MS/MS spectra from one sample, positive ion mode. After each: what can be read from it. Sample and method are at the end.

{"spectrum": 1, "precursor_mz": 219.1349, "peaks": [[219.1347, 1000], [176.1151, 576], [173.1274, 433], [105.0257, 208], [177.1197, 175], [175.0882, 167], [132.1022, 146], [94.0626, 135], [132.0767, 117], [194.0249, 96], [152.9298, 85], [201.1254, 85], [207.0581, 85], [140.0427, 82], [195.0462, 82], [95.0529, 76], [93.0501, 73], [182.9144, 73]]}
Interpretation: The ion is C9H19N2O4+. A better scan would help confirm this. tR 40 s.

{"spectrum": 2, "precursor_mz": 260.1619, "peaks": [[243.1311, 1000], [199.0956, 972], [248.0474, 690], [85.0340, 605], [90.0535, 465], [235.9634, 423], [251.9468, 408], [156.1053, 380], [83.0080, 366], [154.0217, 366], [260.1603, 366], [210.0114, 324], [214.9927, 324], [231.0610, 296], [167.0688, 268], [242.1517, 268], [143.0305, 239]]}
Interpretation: Losses from the precursor: H2O to 242.1517. Small ions: 90.0535 C3H8NO2+. tR 44 s.

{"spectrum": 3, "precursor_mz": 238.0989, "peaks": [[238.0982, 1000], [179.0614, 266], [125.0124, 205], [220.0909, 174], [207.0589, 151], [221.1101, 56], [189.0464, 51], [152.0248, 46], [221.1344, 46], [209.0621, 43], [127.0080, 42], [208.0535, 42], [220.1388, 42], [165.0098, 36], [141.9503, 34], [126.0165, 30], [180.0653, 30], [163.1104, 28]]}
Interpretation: Tentatively Ketamine, CNC1(c2ccccc2Cl)CCCCC1=O (C13H16ClNO, [M+H]+). tR 147 s.

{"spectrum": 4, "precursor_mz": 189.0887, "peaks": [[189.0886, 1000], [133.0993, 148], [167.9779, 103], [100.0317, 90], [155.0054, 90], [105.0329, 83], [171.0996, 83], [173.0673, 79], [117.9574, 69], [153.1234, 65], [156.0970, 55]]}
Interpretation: Best ion formula, uncertain: C12H13O2+. May be an in-source fragment. tR 155 s.

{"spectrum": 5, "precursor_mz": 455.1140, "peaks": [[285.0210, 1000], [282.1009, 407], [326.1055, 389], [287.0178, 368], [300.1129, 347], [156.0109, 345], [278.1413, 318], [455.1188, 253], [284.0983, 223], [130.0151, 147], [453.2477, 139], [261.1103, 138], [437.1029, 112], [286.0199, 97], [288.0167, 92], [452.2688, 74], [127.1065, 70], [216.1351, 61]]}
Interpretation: C19H24ClN4O5S+; most likely C19H23ClN4O5S as [M+H]+. No structure assigned. (p = 0.77). tR 218 s.
Chance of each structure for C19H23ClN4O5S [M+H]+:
O=C(O)CCCCCCCC(=O)Nc1ccc(S(=O)(=O)Nc2ccc(Cl)nn2)cc1 (in silico) 0.18
other 0.82
Annotated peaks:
437.1029 C19H22ClN4O4S+ loss of H2O
286.0199 C10H9ClN3O5+
285.0210 C10H10ClN4O2S+
278.1413 C15H21ClN3+
156.0109 C6H6NO2S+
130.0151 C4H5ClN3+

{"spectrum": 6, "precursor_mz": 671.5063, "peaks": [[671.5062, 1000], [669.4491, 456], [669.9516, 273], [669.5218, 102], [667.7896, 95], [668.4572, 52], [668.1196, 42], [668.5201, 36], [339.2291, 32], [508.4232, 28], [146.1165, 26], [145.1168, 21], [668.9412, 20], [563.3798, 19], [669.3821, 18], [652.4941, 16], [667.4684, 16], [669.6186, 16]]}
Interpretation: Reads as inorganic or metal-containing ion. (p = 0.80). tR 343 s.

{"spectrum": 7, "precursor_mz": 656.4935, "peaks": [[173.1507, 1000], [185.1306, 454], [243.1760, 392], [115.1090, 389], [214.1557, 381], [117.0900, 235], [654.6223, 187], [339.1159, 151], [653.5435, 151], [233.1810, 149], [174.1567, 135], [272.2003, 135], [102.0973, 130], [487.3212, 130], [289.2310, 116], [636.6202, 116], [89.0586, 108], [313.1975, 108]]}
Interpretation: Best ion formula, uncertain: C33H70NO11+. The call may need more than this one scan. Some main peaks are unassigned, so the spectrum may be mixed. tR 399 s.

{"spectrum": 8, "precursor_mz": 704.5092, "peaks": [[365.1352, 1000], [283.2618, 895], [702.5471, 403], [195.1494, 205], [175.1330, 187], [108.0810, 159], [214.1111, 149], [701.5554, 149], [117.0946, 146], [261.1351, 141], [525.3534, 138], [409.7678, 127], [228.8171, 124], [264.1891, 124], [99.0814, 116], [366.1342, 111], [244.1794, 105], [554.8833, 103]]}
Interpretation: Small ions: 108.0810 C7H10N+, 99.0814 C6H11O+. tR 411 s.

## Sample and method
Organism: Homo sapiens
MS platform: maXis
Study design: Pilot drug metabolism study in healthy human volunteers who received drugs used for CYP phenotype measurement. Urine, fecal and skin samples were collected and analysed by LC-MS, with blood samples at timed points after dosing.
Material: skin
Clinical group: healthy
Study: DrugMetabolism
MassIVE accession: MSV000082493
